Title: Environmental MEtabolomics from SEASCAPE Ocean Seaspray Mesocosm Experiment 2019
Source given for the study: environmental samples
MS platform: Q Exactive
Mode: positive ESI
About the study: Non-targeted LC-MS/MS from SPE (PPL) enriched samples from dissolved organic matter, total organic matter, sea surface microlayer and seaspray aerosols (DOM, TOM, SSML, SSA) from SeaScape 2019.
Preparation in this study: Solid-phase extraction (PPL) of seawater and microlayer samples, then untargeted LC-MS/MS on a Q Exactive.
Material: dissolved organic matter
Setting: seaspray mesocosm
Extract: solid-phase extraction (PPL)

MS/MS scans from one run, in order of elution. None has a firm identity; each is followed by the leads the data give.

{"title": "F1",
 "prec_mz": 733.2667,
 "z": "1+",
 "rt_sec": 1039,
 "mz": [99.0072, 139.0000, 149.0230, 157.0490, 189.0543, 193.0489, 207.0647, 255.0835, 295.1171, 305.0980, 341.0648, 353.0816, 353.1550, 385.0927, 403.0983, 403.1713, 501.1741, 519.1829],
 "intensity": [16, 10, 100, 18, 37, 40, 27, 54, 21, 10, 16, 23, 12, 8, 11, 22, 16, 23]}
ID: Likely formula C34H46O16 ([M+Na]+, ion C34H46NaO16+). This scan alone may not settle the call. Confidence 0.77.
Peak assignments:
501.1741 C26H29O10+
403.1713 C20H28NaO7+
403.0983 C18H20NaO9+
353.1550 C16H26NaO7+
341.0648 C18H13O7+
305.0980 C14H18NaO6+
295.1171 C15H19O6+
255.0835 C10H16NaO6+
207.0647 C11H11O4+
193.0489 C10H9O4+
189.0543 C11H9O3+
157.0490 C7H9O4+
149.0230 C8H5O3+
139.0000 C4H4NaO4+
99.0072 C4H3O3+

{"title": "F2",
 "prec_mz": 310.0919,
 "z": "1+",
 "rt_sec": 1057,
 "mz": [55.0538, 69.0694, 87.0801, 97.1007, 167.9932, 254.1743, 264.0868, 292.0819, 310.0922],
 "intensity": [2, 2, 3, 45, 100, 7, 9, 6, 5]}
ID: [M+H]+ of C15H19NO2S2; a weak lead is 6-(1,3-benzothiazol-2-ylsulfanyl)-2,2-dimethylhexanoic acid, CC(C)(CCCCSc1nc2ccccc2s1)C(=O)O or something close to it. Likely class: Benzothiazoles. Confidence 0.51.
Peak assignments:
310.0922 precursor
292.0819 C15H18NOS2+ (H2O lost)
264.0868 C14H18NS2+ (CH2O2 lost)
167.9932 C7H6NS2+
97.1007 C7H13+
Candidates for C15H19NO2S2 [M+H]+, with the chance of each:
6-(1,3-benzothiazol-2-ylsulfanyl)-2,2-dimethylhexanoic acid, CC(C)(CCCCSc1nc2ccccc2s1)C(=O)O, p=0.33
other, p=0.67

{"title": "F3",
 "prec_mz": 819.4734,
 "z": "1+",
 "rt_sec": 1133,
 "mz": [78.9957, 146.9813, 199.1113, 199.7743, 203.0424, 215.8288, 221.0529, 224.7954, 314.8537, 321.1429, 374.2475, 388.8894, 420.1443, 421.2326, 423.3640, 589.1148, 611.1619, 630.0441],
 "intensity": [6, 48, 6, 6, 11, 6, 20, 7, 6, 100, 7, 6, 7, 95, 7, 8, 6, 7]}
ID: [2M+Na]+ of C18H39O7P, probably Tri(butoxyethyl)phosphate, CCCCOCCOP(=O)(OCCOCCCC)OCCOCCCC. Likely class: Organic phosphoric acids and derivatives. Another ion of the same compound would help confirm this. Confidence 0.89.
Peak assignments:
321.1429 C12H27NaO6P+
199.1113 C14H15O+

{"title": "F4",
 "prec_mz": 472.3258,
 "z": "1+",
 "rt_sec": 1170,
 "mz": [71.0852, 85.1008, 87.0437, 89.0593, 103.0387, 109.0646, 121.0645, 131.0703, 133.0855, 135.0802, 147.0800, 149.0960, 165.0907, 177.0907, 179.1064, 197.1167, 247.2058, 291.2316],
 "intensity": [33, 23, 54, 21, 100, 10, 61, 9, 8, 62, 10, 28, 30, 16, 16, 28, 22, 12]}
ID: [M+NH4]+ of C25H42O7; a weak lead is CCCCCCCCCc1ccc(OCCOCCOCCOCCOCC(=O)O)cc1 or something close to it. Confidence 0.52.
Peak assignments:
291.2316 C19H31O2+
247.2058 C17H27O+
197.1167 C11H17O3+
179.1064 C11H15O2+
177.0907 C11H13O2+
165.0907 C10H13O2+
149.0960 C10H13O+
147.0800 C10H11O+
135.0802 C9H11O+
131.0703 C6H11O3+
121.0645 C8H9O+
109.0646 C7H9O+
103.0387 C4H7O3+
87.0437 C4H7O2+
85.1008 C6H13+
71.0852 C5H11+
Candidates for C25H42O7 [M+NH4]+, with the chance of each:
CCCCCCCCCc1ccc(OCCOCCOCCOCCOCC(=O)O)cc1, p=0.21
CCC(C)CCC(CC)c1ccc(OCCOCCOCCOCCOCC(=O)O)cc1, p=0.09
CCCCCCC(C)(C)c1ccc(OCCOCCOCCOCCOCC(=O)O)cc1 (in silico), p=0.05
other, p=0.65

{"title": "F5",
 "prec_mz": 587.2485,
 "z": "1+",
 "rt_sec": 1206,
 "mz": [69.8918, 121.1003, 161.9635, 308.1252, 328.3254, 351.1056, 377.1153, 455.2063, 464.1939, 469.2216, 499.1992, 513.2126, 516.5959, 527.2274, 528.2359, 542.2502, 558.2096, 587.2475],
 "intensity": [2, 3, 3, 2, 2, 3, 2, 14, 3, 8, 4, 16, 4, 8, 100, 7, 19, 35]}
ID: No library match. Formula candidates: C32H35N4O7+, score 0.12. Precursor loses C5H8O4 to 455.2063.

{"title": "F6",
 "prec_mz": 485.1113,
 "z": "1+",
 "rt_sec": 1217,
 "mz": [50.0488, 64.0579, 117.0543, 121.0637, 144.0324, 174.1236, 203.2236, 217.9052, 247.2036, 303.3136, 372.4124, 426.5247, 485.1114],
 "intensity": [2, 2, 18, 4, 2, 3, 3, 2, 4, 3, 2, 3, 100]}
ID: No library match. No formula scored well. By mass alone: 174.1236 C7H16N3O2+, 117.0543 C5H9O3+.

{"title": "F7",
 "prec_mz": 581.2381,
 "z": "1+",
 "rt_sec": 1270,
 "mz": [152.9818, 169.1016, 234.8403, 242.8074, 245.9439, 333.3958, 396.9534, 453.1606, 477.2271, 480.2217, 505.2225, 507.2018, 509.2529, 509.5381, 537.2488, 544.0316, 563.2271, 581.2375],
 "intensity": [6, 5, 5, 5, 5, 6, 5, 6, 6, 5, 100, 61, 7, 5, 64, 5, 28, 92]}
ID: Likely formula C33H32N4O6 ([M+H]+, ion C33H33N4O6+). Likely class: Tetrapyrroles and derivatives. Confidence 0.90.
Peak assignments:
581.2375 precursor
563.2271 C33H31N4O5+ (H2O lost)
537.2488 C32H33N4O4+ (CO2 lost)
509.2529 C31H33N4O3+ (C2O3 lost)
507.2018 C30H27N4O4+ (C3H6O2 lost)
505.2225 C31H29N4O3+ (C2H4O3 lost)
169.1016 C13H13+
Candidates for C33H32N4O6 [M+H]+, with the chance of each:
CCC1=C(C)c2cc3nc(cc4[nH]c(c5c6[nH]c(cc1n2)c(C)c6C(=O)OC5=O)C(CCC(=O)OC)C4C)C(C)=C3C=O, p=0.10
other, p=0.90

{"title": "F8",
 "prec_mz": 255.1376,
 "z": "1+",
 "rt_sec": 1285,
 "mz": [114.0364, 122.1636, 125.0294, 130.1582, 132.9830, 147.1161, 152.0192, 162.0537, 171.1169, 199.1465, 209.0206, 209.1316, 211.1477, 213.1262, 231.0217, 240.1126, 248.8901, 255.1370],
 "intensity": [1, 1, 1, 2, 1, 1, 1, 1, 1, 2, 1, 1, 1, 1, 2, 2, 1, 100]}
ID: Ion formula C17H19O2+; adduct and structure open. This scan alone may not settle the call.

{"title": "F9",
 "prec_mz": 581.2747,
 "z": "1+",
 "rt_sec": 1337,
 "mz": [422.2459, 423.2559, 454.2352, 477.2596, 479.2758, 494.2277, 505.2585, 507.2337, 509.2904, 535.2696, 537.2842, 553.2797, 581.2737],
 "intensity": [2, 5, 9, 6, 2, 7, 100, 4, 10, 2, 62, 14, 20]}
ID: Likely formula C34H36N4O5 ([M+H]+, ion C34H37N4O5+). Likely class: Tetrapyrroles and derivatives. Confidence 0.88.
Peak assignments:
581.2737 precursor
553.2797 C33H37N4O4+ (CO lost)
537.2842 C33H37N4O3+ (CO2 lost)
509.2904 C32H37N4O2+ (C2O3 lost)
505.2585 C32H33N4O2+ (C2H4O3 lost)
Candidates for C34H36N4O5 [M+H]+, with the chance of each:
C=CC1=C(C)c2cc3nc(c4c5[nH]c(cc6[nH]c(cc1n2)C(C)C6CC)c(C)c5C(=O)OC4=O)C(CCC(=O)OC)C3C, p=0.41
C=Cc1c2[nH]c(c1C)C=C1NC(=C3c4[nH]c(c(C)c4C(=O)C3C(=O)O)C=c3[nH]c(c(C)c3CC)=C2)C(CCC(=O)O)C1C, p=0.08
other, p=0.51

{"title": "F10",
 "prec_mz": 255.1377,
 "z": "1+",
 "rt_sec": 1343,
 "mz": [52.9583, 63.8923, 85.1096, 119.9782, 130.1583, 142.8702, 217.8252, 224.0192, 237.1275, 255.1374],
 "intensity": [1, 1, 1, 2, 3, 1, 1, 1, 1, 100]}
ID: Best ion formula, uncertain: C17H19O2+. This scan alone may not settle the call.

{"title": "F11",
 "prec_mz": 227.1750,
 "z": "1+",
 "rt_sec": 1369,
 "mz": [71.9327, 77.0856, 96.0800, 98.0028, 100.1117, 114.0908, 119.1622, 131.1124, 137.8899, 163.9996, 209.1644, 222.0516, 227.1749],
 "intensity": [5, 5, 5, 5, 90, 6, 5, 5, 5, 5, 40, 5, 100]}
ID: Likely formula C12H22N2O2 ([M+H]+, ion C12H23N2O2+). Confidence 0.80.
Peak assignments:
227.1749 precursor
209.1644 C12H21N2O+ (H2O lost)
114.0908 C6H12NO+
100.1117 C6H14N+
96.0800 C6H10N+
Candidates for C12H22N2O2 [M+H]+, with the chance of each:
1,8-diazacyclotetradecane-2,7-dione, O=C1CCCCC(=O)NCCCCCCN1, p=0.36
other, p=0.64

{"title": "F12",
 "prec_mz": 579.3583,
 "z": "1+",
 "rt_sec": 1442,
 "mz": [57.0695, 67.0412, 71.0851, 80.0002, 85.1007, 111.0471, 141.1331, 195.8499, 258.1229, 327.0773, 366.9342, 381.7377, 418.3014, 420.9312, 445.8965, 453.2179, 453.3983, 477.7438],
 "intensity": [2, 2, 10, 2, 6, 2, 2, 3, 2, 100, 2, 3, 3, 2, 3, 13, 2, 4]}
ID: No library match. No formula scored well. By mass alone: 85.1007 C6H13+, 71.0851 C5H11+.
